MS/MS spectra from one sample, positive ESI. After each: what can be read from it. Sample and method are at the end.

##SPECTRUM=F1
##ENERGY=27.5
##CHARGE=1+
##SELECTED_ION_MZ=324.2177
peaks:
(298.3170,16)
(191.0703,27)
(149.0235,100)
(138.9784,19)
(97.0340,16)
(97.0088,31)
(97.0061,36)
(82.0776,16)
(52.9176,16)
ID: The ion is C18H30NO4+. This scan alone may not settle the call. Some main peaks are unassigned, so the spectrum may be mixed. Retention 34.0 min.

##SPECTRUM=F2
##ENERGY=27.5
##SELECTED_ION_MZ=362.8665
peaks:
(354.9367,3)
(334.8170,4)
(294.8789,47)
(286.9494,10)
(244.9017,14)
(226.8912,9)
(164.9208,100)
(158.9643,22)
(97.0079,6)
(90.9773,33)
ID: Likely inorganic or metal-containing ion. (p = 0.80). Retention 34.0 min.

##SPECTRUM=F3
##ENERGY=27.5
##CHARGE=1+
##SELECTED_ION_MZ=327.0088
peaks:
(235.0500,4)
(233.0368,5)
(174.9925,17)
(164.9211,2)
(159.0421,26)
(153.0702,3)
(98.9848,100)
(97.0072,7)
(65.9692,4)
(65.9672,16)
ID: Best ion formula, uncertain: C9H19Cl3O4P+. Retention 34.0 min.

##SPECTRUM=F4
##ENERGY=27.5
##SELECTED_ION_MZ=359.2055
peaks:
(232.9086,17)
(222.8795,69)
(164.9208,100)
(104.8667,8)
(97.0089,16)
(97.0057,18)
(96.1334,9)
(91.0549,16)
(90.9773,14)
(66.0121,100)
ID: Best ion formula, uncertain: C21H28NO4+. What was isolated is the M+1 isotope of that ion. Retention 34.0 min.

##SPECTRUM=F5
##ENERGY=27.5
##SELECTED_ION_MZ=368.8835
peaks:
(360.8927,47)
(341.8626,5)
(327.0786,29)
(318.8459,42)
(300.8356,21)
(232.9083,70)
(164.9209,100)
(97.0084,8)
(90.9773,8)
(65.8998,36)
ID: Likely inorganic or metal-containing ion. (p = 0.80) The spectrum may be mixed. Retention 34.0 min.

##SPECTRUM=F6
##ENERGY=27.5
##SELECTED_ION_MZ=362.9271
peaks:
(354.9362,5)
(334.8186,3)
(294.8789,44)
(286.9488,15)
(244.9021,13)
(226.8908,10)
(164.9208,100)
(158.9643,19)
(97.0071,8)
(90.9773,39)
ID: Likely inorganic or metal-containing ion. (p = 0.80) The spectrum may be mixed. Retention 34.0 min.

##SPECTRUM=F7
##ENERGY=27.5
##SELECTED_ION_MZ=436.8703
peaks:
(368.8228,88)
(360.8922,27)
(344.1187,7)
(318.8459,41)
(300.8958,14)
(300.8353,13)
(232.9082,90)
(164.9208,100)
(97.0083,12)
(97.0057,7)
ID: Likely inorganic or metal-containing ion. (p = 0.80) The spectrum may be mixed. Retention 34.0 min.

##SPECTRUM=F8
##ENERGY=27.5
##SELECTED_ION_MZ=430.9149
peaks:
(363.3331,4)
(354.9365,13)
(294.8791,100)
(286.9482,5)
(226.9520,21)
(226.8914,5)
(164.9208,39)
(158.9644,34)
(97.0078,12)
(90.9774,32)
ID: Likely inorganic or metal-containing ion. (p = 0.80) The spectrum may be mixed. Retention 34.0 min.

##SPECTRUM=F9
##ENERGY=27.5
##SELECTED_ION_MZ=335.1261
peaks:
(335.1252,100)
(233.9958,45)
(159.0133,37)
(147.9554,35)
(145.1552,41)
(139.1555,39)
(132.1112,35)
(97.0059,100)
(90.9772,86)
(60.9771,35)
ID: The ion is C19H20NaO4+. This ion alone may not settle the call. Some main peaks are unassigned, so the spectrum may be mixed. Retention 34.0 min.

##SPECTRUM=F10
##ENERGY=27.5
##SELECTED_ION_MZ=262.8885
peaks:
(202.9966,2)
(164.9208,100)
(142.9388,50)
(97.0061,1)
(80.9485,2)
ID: Likely inorganic or metal-containing ion. (p = 0.80). Retention 34.0 min.

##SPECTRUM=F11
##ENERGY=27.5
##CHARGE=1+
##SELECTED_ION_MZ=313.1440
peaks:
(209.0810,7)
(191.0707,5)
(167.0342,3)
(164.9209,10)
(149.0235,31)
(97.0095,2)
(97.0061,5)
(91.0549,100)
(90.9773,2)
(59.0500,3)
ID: Likely Benzyl butyl phthalate, CCCCOC(=O)c1ccccc1C(=O)OCc1ccccc1 or a close isomer (C19H20O4, [M+H]+). Class: Benzene and substituted derivatives. (p = 0.82). Retention 34.0 min.
Possible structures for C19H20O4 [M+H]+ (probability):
  Benzyl butyl phthalate, CCCCOC(=O)c1ccccc1C(=O)OCc1ccccc1 0.82
  not listed 0.18
Peaks:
  91.0549 = C7H7+
  149.0235 = C8H5O3+ (loss of C11H16O)
  191.0707 = C11H11O3+ (loss of C8H10O)
  209.0810 = C11H13O4+ (loss of C8H8)

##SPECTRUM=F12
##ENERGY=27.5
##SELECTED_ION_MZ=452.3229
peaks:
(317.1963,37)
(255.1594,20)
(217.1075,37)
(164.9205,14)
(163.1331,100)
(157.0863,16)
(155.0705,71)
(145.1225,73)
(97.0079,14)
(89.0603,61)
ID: [M+NH4]+ of C22H42O8; best candidate, uncertain: Bis[2-(2-butoxyethoxy)ethyl] hexandioate, CCCCOCCOCCOC(=O)CCCCC(=O)OCCOCCOCCCC. (p = 0.69). Retention 34.0 min.
Possible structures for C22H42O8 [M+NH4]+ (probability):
  Bis[2-(2-butoxyethoxy)ethyl] hexandioate, CCCCOCCOCCOC(=O)CCCCC(=O)OCCOCCOCCCC 0.69
  not listed 0.31
Peaks:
  89.0603 = C4H9O2+
  145.1225 = C8H17O2+
  155.0705 = C8H11O3+
  157.0863 = C8H13O3+
  163.1331 = C8H19O3+
  217.1075 = C10H17O5+

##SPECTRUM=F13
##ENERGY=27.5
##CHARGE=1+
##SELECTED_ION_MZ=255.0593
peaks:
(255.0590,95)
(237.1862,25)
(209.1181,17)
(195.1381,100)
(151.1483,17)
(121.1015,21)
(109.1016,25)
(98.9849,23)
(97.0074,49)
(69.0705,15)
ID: No formula scored well. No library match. Retention 34.0 min.

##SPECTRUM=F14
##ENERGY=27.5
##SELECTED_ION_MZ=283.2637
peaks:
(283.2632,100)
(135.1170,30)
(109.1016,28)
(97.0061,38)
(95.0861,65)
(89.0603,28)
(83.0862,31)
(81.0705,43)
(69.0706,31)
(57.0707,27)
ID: C18H35O2+; most likely C18H34O2 as [M+H]+. No structure assigned. (p = 0.78). Retention 34.0 min.
Peaks:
  57.0707 = C4H9+
  69.0706 = C5H9+
  81.0705 = C6H9+
  83.0862 = C6H11+
  95.0861 = C7H11+ (loss of C11H24O2)
  109.1016 = C8H13+ (loss of C10H22O2)
  135.1170 = C10H15+ (loss of C8H20O2)
  283.2632 = precursor

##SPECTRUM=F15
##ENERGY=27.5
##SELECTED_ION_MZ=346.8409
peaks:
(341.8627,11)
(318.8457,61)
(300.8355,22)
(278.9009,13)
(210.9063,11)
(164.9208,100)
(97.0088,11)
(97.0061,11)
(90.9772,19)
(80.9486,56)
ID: Likely inorganic or metal-containing ion. (p = 0.80). Retention 34.0 min.

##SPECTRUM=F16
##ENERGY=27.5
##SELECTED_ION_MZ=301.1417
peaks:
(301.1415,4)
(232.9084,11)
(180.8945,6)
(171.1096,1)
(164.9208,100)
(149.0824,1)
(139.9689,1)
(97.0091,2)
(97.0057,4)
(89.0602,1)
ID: The ion is C16H22NaO4+. This ion alone may not settle the call. Some main peaks are unassigned, so the spectrum may be mixed. The spectrum may be mixed. Retention 34.0 min.

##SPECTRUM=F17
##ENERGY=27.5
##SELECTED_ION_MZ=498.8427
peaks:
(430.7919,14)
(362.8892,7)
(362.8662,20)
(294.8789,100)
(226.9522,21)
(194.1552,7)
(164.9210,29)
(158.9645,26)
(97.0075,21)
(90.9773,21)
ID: Likely inorganic or metal-containing ion. (p = 0.80). Retention 34.0 min.

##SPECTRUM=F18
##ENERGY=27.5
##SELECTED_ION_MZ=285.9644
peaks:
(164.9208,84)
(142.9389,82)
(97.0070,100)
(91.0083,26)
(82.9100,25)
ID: Likely inorganic or metal-containing ion. (p = 0.65) The spectrum may be mixed. Retention 34.0 min.

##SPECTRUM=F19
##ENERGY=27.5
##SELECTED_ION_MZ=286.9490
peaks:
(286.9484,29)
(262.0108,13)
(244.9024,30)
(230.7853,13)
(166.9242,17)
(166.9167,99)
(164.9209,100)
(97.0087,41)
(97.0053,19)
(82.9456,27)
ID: Likely inorganic or metal-containing ion. (p = 0.80) The spectrum may be mixed. Retention 34.0 min.

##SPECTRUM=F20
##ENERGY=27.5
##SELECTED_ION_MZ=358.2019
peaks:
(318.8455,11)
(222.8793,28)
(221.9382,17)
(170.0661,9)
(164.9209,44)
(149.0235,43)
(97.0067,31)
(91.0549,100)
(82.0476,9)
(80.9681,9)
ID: Best ion formula, uncertain: C21H28NO4+. (p = 0.82). Retention 34.0 min.
Peaks:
  91.0549 = C7H7+
  149.0235 = C8H5O3+

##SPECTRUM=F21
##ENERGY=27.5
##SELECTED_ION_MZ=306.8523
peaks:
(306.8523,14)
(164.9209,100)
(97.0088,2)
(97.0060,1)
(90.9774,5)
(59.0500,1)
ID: Likely inorganic or metal-containing ion. (p = 0.80). Retention 34.0 min.

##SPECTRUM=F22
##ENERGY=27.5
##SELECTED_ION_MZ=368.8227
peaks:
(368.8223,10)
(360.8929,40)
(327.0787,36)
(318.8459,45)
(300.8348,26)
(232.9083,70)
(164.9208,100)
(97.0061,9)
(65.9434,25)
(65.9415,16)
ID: Likely inorganic or metal-containing ion. (p = 0.80) The spectrum may be mixed. Retention 34.1 min.

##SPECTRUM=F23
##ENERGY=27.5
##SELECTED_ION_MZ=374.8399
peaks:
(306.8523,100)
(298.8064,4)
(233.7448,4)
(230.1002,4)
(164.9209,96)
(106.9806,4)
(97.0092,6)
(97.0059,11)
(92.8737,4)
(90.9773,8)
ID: Likely inorganic or metal-containing ion. (p = 0.80). Retention 34.1 min.

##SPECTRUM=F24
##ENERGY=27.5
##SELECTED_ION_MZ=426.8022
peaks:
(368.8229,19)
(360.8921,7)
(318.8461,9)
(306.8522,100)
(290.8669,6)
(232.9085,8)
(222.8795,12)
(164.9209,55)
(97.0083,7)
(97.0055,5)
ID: Likely inorganic or metal-containing ion. (p = 0.80). Retention 34.1 min.

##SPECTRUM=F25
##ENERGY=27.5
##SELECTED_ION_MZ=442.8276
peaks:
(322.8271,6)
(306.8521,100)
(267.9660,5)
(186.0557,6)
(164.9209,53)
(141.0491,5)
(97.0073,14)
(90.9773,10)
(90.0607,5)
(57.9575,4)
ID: Likely inorganic or metal-containing ion. (p = 0.80). Retention 34.1 min.

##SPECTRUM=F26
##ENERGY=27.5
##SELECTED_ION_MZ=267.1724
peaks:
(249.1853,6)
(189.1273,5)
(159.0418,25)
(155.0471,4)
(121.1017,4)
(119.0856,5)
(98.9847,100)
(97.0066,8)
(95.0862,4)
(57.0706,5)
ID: Likely Tributyl phosphate, CCCCOP(=O)(OCCCC)OCCCC or a close isomer (C12H27O4P, [M+H]+). Class: Organic phosphoric acids and derivatives. (p = 0.74) The spectrum may be mixed. Retention 34.1 min.
Possible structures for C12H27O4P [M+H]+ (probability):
  Tributyl phosphate, CCCCOP(=O)(OCCCC)OCCCC 0.40
  Triisobutyl phosphate, CC(C)COP(=O)(OCC(C)C)OCC(C)C 0.04
  not listed 0.56
Peaks:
  57.0706 = C4H9+
  95.0862 = C7H11+ (loss of C5H17O4P)
  98.9847 = H4O4P+ (loss of C12H24)
  119.0856 = C9H11+ (loss of C3H17O4P)
  121.1017 = C9H13+ (loss of C3H15O4P)
  155.0471 = C4H12O4P+ (loss of C8H16)

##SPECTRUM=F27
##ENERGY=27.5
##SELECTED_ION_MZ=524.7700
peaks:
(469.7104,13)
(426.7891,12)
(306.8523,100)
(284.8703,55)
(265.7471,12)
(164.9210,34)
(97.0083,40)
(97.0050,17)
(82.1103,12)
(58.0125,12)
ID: Likely inorganic or metal-containing ion. (p = 0.80). Retention 34.1 min.

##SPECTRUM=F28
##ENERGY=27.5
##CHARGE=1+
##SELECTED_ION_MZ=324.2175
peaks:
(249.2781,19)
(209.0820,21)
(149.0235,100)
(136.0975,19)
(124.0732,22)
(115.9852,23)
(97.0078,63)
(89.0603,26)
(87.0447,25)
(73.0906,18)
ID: Best ion formula, uncertain: C18H30NO4+. Class: Benzene and substituted derivatives. (p = 0.84). Retention 34.1 min.
Possible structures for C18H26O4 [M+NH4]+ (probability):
  Monoisodecyl phthalate, CC(C)CCCCCCCOC(=O)c1ccccc1C(=O)O 0.05
  Ethyl decyl phthalate, CCCCCCCCOC(=O)c1ccccc1C(=O)OCC 0.04
  Diisopentyl phthalate, CC(C)CCOC(=O)c1ccccc1C(=O)OCCC(C)C 0.03
  4-decoxycarbonylbenzoic acid, CCCCCCCCCCOC(=O)c1ccc(C(=O)O)cc1 (in silico) 0.03
  not listed 0.85
Peaks:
  87.0447 = C4H7O2+
  149.0235 = C8H5O3+ (loss of C10H25NO)
  209.0820 = C11H13O4+ (loss of C7H17N)

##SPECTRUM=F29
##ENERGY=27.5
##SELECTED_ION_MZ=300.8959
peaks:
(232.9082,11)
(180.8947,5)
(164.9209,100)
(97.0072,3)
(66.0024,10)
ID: Likely inorganic or metal-containing ion. (p = 0.80). Retention 34.1 min.

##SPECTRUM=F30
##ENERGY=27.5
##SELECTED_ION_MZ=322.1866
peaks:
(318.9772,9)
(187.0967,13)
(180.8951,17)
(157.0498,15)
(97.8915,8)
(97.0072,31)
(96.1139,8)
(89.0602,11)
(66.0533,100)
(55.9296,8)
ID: Small ions: 89.0602 C4H9O2+. No formula scored well. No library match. Retention 34.1 min.

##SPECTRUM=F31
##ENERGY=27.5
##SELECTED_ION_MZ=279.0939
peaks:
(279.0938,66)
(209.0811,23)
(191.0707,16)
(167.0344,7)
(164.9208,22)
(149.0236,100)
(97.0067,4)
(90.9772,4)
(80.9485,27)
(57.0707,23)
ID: Best ion formula, uncertain: C18H16OP+. Some main peaks are unassigned, so the spectrum may be mixed. The spectrum may be mixed. Retention 34.1 min.

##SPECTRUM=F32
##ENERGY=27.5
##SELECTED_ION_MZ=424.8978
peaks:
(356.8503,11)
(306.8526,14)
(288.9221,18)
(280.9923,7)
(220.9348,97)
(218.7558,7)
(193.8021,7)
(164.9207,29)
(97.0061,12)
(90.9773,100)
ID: Likely inorganic or metal-containing ion. This scan alone may not settle the call. (p = 0.78). Retention 34.1 min.

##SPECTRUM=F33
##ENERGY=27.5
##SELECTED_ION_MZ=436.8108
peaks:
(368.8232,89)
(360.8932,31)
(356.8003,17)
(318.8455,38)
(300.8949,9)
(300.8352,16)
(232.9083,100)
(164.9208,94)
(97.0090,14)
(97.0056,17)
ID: Likely inorganic or metal-containing ion. (p = 0.80) The spectrum may be mixed. Retention 34.1 min.

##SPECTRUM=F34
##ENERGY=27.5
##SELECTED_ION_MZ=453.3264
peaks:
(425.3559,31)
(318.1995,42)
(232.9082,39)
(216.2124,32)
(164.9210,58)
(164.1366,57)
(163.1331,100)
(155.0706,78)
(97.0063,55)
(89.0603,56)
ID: Best ion formula, uncertain: C22H46NO8+. What was isolated is the M+1 isotope of that ion. Retention 34.1 min.

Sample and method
Species: Homo sapiens
MS platform: Thermo Q Exactive Orbitrap
Preparation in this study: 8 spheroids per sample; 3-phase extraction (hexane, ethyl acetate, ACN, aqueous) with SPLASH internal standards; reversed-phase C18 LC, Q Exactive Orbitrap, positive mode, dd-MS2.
Treatment: adipogenic differentiation cocktail
Time: day 0
Material: Adipocyte spheroids
Strain: TERT-hWA
Method: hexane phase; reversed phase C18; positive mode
Extract: hexane phase
Project: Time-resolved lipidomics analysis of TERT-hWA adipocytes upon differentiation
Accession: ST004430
